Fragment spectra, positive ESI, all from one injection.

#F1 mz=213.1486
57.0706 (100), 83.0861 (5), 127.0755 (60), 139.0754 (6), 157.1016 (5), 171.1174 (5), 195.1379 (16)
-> Ion C12H21O3+, likely [M+H]+ of C12H20O3; structure open. Confidence 0.87. RT = 477 s.
Fragment ions: m/z 57.0706 C4H9+ loss of C8H12O3; m/z 83.0861 C6H11+ loss of C6H10O3; m/z 127.0755 C7H11O2+ loss of C5H10O; m/z 139.0754 C8H11O2+ loss of C4H10O; m/z 195.1379 C12H19O2+ loss of H2O

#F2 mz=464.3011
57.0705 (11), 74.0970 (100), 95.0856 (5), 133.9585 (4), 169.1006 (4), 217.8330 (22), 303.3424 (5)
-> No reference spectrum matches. Formula candidates: C26H42NO6+ (43% of fragment height). Fragments with one fitting formula: 95.0856 C7H11+, 74.0970 C4H12N+. RT = 483 s

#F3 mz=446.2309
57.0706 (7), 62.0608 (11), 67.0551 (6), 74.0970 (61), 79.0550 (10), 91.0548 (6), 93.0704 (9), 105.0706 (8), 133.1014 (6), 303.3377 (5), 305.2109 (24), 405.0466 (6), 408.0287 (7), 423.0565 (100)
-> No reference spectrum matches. No confident formula. Fragments with one fitting formula: 133.1014 C10H13+, 105.0706 C8H9+, 93.0704 C7H9+, 91.0548 C7H7+, 74.0970 C4H12N+. RT = 484 s

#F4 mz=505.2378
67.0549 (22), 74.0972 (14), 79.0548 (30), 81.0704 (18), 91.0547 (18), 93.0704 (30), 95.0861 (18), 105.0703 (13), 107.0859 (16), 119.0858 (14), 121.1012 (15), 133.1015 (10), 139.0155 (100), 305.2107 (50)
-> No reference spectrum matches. No confident formula. Fragments with one fitting formula: 133.1015 C10H13+, 121.1012 C9H13+, 119.0858 C9H11+, 107.0859 C8H11+, 105.0703 C8H9+, 95.0861 C7H11+, 93.0704 C7H9+, 91.0547 C7H7+, 81.0704 C6H9+, 79.0548 C6H7+, 67.0549 C5H7+. RT = 486 s

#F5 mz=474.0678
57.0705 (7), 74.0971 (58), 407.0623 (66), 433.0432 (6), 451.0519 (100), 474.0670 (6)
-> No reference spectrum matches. No confident formula. Fragments with one fitting formula: 74.0971 C4H12N+, 57.0705 C4H9+. RT = 488 s

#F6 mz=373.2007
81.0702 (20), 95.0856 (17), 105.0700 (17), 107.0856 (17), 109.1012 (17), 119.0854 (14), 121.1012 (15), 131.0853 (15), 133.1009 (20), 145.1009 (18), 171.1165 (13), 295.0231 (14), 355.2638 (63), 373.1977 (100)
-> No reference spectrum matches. No confident formula. Fragments with one fitting formula: 121.1012 C9H13+, 109.1012 C8H13+, 107.0856 C8H11+, 105.0700 C8H9+, 95.0856 C7H11+, 81.0702 C6H9+. RT = 489 s

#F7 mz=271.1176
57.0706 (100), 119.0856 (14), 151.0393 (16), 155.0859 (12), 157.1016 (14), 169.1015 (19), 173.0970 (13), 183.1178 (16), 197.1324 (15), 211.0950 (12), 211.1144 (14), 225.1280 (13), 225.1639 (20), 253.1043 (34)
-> Ion formula probably C13H19O6+. Confidence 0.82. RT = 492 s.
Fragment ions: m/z 57.0706 C4H9+; m/z 119.0856 C9H11+ loss of C4H8O6; m/z 151.0393 C8H7O3+ loss of C5H12O3; m/z 155.0859 C12H11+ loss of CH8O6; m/z 157.1016 C12H13+ loss of CH6O6; m/z 173.0970 C12H13O+ loss of CH6O5

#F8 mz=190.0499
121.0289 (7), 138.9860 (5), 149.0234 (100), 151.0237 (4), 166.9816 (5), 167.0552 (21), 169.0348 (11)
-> Ion formula probably C10H8NO3+. Confidence 0.52. RT = 492 s.
Fragment ions: m/z 121.0289 C7H5O2+ loss of C3H3NO; m/z 149.0234 C8H5O3+ loss of C2H3N

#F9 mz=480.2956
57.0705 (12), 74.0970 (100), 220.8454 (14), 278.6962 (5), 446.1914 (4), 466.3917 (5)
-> Ion formula probably C26H42NO7+. Confidence 0.73. RT = 502 s.
Fragment ions: m/z 57.0705 C4H9+; m/z 74.0970 C4H12N+

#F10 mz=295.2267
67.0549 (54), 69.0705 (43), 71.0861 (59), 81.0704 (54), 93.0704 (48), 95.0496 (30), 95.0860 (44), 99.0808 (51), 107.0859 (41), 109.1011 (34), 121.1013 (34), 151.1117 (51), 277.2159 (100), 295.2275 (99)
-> Composition C18H31O3+; not identified further. Confidence 1.00. RT = 504 s.
Fragment ions: m/z 67.0549 C5H7+; m/z 69.0705 C5H9+; m/z 71.0861 C5H11+; m/z 81.0704 C6H9+; m/z 93.0704 C7H9+; m/z 95.0496 C6H7O+; m/z 95.0860 C7H11+; m/z 99.0808 C6H11O+ loss of C12H20O2; m/z 107.0859 C8H11+ loss of C10H20O3; m/z 109.1011 C8H13+ loss of C10H18O3; m/z 121.1013 C9H13+ loss of C9H18O3; m/z 151.1117 C10H15O+ loss of C8H16O2; m/z 295.2275 C18H31O3+ (precursor)

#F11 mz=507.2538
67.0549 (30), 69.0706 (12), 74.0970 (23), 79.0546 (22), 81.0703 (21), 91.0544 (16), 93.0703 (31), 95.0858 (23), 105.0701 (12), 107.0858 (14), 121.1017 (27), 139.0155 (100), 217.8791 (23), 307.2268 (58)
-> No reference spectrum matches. No confident formula. Fragments with one fitting formula: 121.1017 C9H13+, 107.0858 C8H11+, 105.0701 C8H9+, 95.0858 C7H11+, 93.0703 C7H9+, 91.0544 C7H7+, 81.0703 C6H9+, 79.0546 C6H7+, 74.0970 C4H12N+, 67.0549 C5H7+. RT = 507 s

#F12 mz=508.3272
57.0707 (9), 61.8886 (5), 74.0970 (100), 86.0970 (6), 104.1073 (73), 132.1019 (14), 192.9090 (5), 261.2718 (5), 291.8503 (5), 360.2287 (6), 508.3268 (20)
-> Ion formula probably C28H46NO7+. The call may need more than this one scan. Confidence 0.79. RT = 510 s.
Fragment ions: m/z 57.0707 C4H9+; m/z 74.0970 C4H12N+; m/z 86.0970 C5H12N+; m/z 104.1073 C5H14NO+; m/z 132.1019 C6H14NO2+; m/z 508.3268 C28H46NO7+ (precursor)

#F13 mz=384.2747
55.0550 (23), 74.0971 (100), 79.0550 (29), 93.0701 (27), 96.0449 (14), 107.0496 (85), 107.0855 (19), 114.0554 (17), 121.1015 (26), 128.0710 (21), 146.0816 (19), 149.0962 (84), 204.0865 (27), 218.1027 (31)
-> Ion formula probably C21H38NO5+. Confidence 0.82. RT = 515 s.
Fragment ions: m/z 55.0550 C4H7+; m/z 74.0971 C4H12N+; m/z 79.0550 C6H7+; m/z 93.0701 C7H9+; m/z 96.0449 C5H6NO+; m/z 107.0496 C7H7O+; m/z 107.0855 C8H11+; m/z 114.0554 C5H8NO2+; m/z 121.1015 C9H13+; m/z 128.0710 C6H10NO2+; m/z 146.0816 C6H12NO3+; m/z 149.0962 C10H13O+; m/z 204.0865 C8H14NO5+ loss of C13H24; m/z 218.1027 C9H16NO5+ loss of C12H22

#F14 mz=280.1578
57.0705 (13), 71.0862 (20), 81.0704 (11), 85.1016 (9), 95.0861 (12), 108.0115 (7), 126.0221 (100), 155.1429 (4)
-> Ion C12H26NO4S+, likely [M+H]+ of C12H25NO4S; structure open. Likely class: Fatty Acyls. Confidence 0.98. RT = 521 s.
Fragment ions: m/z 57.0705 C4H9+; m/z 71.0862 C5H11+; m/z 81.0704 C6H9+ loss of C6H17NO4S; m/z 85.1016 C6H13+ loss of C6H13NO4S; m/z 95.0861 C7H11+ loss of C5H15NO4S; m/z 108.0115 C2H6NO2S+ loss of C10H20O2; m/z 126.0221 C2H8NO3S+ loss of C10H18O; m/z 155.1429 C10H19O+ loss of C2H7NO3S
Ranked candidates for C12H25NO4S [M+H]+: 30% Tau-C10:0, CCCCCCCCCC(=O)NCCS(=O)(=O)O; 70% other

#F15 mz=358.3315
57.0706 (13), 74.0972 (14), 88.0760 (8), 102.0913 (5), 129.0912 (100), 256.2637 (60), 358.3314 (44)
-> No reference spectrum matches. Formula candidates: C21H44NO3+ (66% of fragment height). Top candidate: [M+H]+ of C21H43NO3. If C21H44NO3+: fragments: 256.2637 C16H34NO+, 129.0912 C7H13O2+, 102.0913 C5H12NO+, 88.0760 C4H10NO+, 74.0972 C4H12N+, 57.0706 C4H9+. RT = 522 s

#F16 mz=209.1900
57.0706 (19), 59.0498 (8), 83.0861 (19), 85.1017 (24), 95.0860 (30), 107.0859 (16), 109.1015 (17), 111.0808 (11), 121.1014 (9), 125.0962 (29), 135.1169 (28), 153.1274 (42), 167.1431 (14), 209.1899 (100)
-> Composition C14H25O+; not identified further. Confidence 1.00. RT = 522 s.
Fragment ions: m/z 57.0706 C4H9+ loss of C10H16O; m/z 59.0498 C3H7O+ loss of C11H18; m/z 83.0861 C6H11+ loss of C8H14O; m/z 85.1017 C6H13+ loss of C8H12O; m/z 95.0860 C7H11+ loss of C7H14O; m/z 107.0859 C8H11+ loss of C6H14O; m/z 109.1015 C8H13+ loss of C6H12O; m/z 111.0808 C7H11O+ loss of C7H14; m/z 121.1014 C9H13+ loss of C5H12O; m/z 125.0962 C8H13O+ loss of C6H12; m/z 135.1169 C10H15+ loss of C4H10O; m/z 153.1274 C10H17O+ loss of C4H8; m/z 167.1431 C11H19O+ loss of C3H6; m/z 209.1899 C14H25O+ (precursor)
Ranked candidates for C14H26O2 [M+H-H2O]+: 30% 2,4,7,9-Tetramethyl-5-decyne-4,7-diol, CC(C)CC(C)(O)C#CC(C)(O)CC(C)C; 70% other

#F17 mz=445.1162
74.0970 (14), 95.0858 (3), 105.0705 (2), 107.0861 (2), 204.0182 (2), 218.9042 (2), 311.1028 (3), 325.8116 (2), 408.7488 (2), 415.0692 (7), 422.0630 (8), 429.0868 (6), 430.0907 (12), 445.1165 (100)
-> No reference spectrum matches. No confident formula. Fragments with one fitting formula: 107.0861 C8H11+, 105.0705 C8H9+, 95.0858 C7H11+, 74.0970 C4H12N+. RT = 528 s

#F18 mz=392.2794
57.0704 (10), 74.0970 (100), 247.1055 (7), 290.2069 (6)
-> Ion formula probably C23H38NO4+. Confidence 0.52. RT = 535 s.
Fragment ions: m/z 57.0704 C4H9+; m/z 74.0970 C4H12N+
Ranked candidates for C23H37NO4 [M+H]+: 47% methyl 4-[11-(butylamino)-11-oxoundecoxy]benzoate, CCCCNC(=O)CCCCCCCCCCOc1ccc(C(=O)OC)cc1; 53% other

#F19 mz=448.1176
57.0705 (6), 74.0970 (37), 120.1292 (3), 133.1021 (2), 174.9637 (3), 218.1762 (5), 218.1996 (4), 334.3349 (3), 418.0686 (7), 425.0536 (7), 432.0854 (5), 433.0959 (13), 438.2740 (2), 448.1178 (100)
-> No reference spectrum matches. Formula candidates: C28H18NO5+ (41% of fragment height). Fragments with one fitting formula: 133.1021 C10H13+, 74.0970 C4H12N+, 57.0705 C4H9+. RT = 544 s

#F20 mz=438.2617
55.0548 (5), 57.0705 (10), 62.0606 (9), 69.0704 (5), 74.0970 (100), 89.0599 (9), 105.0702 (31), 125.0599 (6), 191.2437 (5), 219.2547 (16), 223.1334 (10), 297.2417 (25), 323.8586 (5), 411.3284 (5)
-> Tentatively the lipid LPE 15:1 (C20H40NO7P, [M+H]+). A better scan would help confirm this. Confidence 0.82. RT = 549 s.
Fragment ions: m/z 55.0548 C4H7+; m/z 57.0705 C4H9+; m/z 62.0606 C2H8NO+; m/z 69.0704 C5H9+; m/z 74.0970 C4H12N+; m/z 89.0599 C4H9O2+; m/z 105.0702 C8H9+; m/z 125.0599 C7H9O2+; m/z 223.1334 C13H19O3+

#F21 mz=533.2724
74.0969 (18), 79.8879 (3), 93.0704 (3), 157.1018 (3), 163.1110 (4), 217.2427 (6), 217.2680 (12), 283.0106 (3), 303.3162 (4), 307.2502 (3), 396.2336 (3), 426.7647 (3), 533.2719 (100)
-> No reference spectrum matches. No confident formula. Fragments with one fitting formula: 157.1018 C12H13+, 93.0704 C7H9+, 74.0969 C4H12N+. RT = 559 s

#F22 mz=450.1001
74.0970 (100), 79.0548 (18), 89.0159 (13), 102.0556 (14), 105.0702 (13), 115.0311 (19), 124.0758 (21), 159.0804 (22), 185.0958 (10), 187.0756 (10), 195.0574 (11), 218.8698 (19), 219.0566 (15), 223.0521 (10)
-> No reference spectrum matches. No confident formula. Fragments with one fitting formula: 124.0758 C7H10NO+, 105.0702 C8H9+, 102.0556 C4H8NO2+, 79.0548 C6H7+, 74.0970 C4H12N+. RT = 559 s

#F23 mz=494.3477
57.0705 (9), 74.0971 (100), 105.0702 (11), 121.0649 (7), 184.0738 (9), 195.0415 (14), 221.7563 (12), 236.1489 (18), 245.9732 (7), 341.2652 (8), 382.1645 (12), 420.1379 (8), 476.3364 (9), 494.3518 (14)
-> Ion formula probably C28H48NO6+. Confidence 0.61. RT = 560 s.
Fragment ions: m/z 57.0705 C4H9+; m/z 74.0971 C4H12N+; m/z 105.0702 C8H9+; m/z 121.0649 C8H9O+; m/z 494.3518 C28H48NO6+ (precursor)

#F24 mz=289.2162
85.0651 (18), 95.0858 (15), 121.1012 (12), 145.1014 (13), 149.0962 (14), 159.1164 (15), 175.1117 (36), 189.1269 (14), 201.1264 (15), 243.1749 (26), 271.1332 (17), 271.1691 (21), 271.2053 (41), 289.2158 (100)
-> Composition C19H29O2+; not identified further. Confidence 0.99. RT = 567 s.
Fragment ions: m/z 85.0651 C5H9O+; m/z 95.0858 C7H11+ loss of C12H18O2; m/z 121.1012 C9H13+ loss of C10H16O2; m/z 145.1014 C11H13+ loss of C8H16O2; m/z 149.0962 C10H13O+ loss of C9H16O; m/z 159.1164 C12H15+ loss of C7H14O2; m/z 175.1117 C12H15O+ loss of C7H14O; m/z 243.1749 C17H23O+ loss of C2H6O; m/z 289.2158 C19H29O2+ (precursor)

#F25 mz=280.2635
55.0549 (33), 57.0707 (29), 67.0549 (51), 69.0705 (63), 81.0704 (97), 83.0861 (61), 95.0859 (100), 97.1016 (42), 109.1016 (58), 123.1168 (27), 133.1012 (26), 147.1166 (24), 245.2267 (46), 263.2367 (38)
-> Tentatively the lipid FA 18:2 amide (C18H33NO, [M+H]+). Confidence 0.66. RT = 583 s.
Fragment ions: m/z 55.0549 C4H7+; m/z 57.0707 C4H9+; m/z 67.0549 C5H7+; m/z 69.0705 C5H9+; m/z 81.0704 C6H9+ loss of C12H25NO; m/z 83.0861 C6H11+ loss of C12H23NO; m/z 95.0859 C7H11+ loss of C11H23NO; m/z 97.1016 C7H13+ loss of C11H21NO; m/z 109.1016 C8H13+ loss of C10H21NO; m/z 123.1168 C9H15+ loss of C9H19NO; m/z 133.1012 C10H13+ loss of C8H21NO; m/z 147.1166 C11H15+ loss of C7H19NO; m/z 245.2267 C18H29+ loss of H2O + NH3

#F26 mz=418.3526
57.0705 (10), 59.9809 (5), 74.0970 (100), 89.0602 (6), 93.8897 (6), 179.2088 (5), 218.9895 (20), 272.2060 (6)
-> Ion formula probably C23H48NO5+. Confidence 0.73. RT = 584 s.
Fragment ions: m/z 57.0705 C4H9+; m/z 74.0970 C4H12N+

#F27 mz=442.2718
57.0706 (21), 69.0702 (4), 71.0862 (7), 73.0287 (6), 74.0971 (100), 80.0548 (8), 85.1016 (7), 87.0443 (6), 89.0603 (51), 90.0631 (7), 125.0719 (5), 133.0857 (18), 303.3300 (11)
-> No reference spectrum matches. Formula candidates: C23H41NO5P+ (59% of fragment height). Fragments with one fitting formula: 89.0603 C4H9O2+, 87.0443 C4H7O2+, 85.1016 C6H13+, 74.0971 C4H12N+, 73.0287 C3H5O2+, 71.0862 C5H11+. RT = 585 s

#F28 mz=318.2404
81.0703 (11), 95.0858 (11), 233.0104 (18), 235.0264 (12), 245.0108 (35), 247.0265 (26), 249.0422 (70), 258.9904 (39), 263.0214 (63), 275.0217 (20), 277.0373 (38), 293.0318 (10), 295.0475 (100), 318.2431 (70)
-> Composition C18H33NNaO2+; not identified further. Another ion of the same compound would help confirm this. Much of the strong signal is not assigned to this ion. RT = 601 s

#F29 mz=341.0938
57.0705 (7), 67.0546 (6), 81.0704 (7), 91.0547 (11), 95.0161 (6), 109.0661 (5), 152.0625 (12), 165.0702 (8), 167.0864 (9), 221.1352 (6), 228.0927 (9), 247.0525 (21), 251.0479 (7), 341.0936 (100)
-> Tentatively Diphenylcresyl phosphate, Cc1ccccc1OP(=O)(Oc1ccccc1)Oc1ccccc1 or a related isomer (C19H17O4P, [M+H]+). Confidence 0.53. RT = 609 s.
Fragment ions: m/z 57.0705 C4H9+; m/z 67.0546 C5H7+; m/z 81.0704 C6H9+; m/z 91.0547 C7H7+; m/z 109.0661 C7H9O+; m/z 152.0625 C12H8+•; m/z 165.0702 C13H9+ loss of C6H9O4P; m/z 167.0864 C13H11+ loss of C6H7O4P; m/z 247.0525 C13H12O3P+ loss of C6H6O; m/z 251.0479 C12H12O4P+ loss of C7H6; m/z 341.0936 C19H18O4P+ (precursor)
Ranked candidates for C19H17O4P [M+H]+: 30% Diphenylcresyl phosphate, Cc1ccccc1OP(=O)(Oc1ccccc1)Oc1ccccc1; 30% (4-methylphenyl) diphenyl phosphate, Cc1ccc(OP(=O)(Oc2ccccc2)Oc2ccccc2)cc1; 40% other

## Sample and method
Source given for the study: environmental samples
Instrument: Q Exactive HF
Preparation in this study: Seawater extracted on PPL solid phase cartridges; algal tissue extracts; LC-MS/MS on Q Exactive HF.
Study design: Non-targeted LC-MS/MS of dissolved organic matter from kelp forest seawater (solid phase extracts) and of algal extracts from two sites. Water was sampled at benthos and mid-water positions along a series of numbered positions.
Run details: water position: Benthos; material: seawater dissolved organic matter; extract: PPL solid phase extraction; setting: kelp forest site 2
Project: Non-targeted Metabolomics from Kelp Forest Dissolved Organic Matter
